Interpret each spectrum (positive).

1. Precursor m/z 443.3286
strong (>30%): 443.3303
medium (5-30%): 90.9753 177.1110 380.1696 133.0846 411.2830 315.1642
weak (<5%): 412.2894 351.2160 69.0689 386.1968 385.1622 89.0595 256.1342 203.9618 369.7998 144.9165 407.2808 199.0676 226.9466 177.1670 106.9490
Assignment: Fragments with one fitting formula: 89.0595 C4H9O2+, 69.0689 C5H9+. Often a marker: 89.0595 (polyethylene glycol unit); isomers are possible. Elutes at 20.8 min.

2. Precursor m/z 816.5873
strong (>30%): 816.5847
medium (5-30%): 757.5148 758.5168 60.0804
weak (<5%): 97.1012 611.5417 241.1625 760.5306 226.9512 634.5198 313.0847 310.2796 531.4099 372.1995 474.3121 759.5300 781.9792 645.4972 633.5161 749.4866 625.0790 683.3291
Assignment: Ion formula probably C46H84NNaO7P+. Confidence 0.60. Elutes at 20.9 min.
Peaks:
60.0804 C3H10N+
97.1012 C7H13+
757.5148 C43H75NaO7P+ (C3H9N lost)
759.5300 C43H77NaO7P+ (C3H7N lost)
816.5847 precursor

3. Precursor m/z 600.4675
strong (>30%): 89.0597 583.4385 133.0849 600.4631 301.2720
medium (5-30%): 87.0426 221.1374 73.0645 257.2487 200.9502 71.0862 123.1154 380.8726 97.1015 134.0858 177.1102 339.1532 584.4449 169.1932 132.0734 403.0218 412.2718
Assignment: Fragments with one fitting formula: 97.1015 C7H13+, 89.0597 C4H9O2+, 71.0862 C5H11+. Often a marker: 89.0597 (polyethylene glycol unit); isomers are possible. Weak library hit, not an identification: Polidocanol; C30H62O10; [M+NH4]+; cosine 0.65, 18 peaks. Elutes at 21.0 min.

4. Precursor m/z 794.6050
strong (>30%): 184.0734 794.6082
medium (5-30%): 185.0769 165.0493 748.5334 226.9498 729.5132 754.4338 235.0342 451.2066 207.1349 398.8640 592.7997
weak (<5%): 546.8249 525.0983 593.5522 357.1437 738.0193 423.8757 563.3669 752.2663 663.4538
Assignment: Probably PC O-38:5, C46H84NO7P, as [M+H]+. Confidence 0.77. Elutes at 21.0 min.
Peaks:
184.0734 C5H15NO4P+
794.6082 precursor

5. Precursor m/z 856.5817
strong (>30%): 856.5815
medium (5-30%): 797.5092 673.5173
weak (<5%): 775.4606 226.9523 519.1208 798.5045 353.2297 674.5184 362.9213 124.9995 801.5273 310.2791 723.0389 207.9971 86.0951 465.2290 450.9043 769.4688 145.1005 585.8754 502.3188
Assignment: A weak lead: PC 40:6, C48H84NO8P, [M+Na]+. Confidence 0.62. Elutes at 21.2 min.
Peaks:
145.1005 C11H13+
207.9971 C3H8NNaO6P+
353.2297 C18H34NaO5+
797.5092 C45H75NaO8P+ (C3H9N lost)
798.5045 C44H74NNaO8P+ (C4H10 lost)
801.5273 C44H77NNaO8P+•
856.5815 precursor

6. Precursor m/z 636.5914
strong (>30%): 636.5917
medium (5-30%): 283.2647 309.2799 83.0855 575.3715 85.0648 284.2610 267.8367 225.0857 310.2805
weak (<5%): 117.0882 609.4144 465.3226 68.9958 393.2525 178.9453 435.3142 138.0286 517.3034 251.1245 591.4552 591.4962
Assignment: Fragments with one fitting formula: 85.0648 C5H9O+, 83.0855 C6H11+. Elutes at 21.3 min.

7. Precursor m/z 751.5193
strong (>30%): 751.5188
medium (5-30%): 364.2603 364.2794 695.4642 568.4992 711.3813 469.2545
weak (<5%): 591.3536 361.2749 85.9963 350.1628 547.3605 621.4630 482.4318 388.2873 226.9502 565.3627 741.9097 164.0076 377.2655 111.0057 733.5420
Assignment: Ion formula probably C37H76NaO13+. Another ion of the same compound would help confirm this. Elutes at 21.3 min.

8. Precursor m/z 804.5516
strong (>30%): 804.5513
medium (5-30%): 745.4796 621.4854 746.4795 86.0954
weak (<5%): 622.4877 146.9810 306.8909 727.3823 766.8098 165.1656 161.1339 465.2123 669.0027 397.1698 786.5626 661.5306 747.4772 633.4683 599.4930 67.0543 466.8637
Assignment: Ion formula probably C44H80NNaO8P+. Confidence 0.83. Elutes at 21.5 min.
Peaks:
67.0543 C5H7+
86.0954 C5H12N+
146.9810 C2H5NaO4P+
745.4796 C41H71NaO8P+ (C3H9N lost)
804.5513 precursor

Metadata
Species: Homo sapiens
MS platform: 6540 Q-TOF LC/MS
Treatment: IL-12/IL-18 cytokines
Time: 16 h
Material: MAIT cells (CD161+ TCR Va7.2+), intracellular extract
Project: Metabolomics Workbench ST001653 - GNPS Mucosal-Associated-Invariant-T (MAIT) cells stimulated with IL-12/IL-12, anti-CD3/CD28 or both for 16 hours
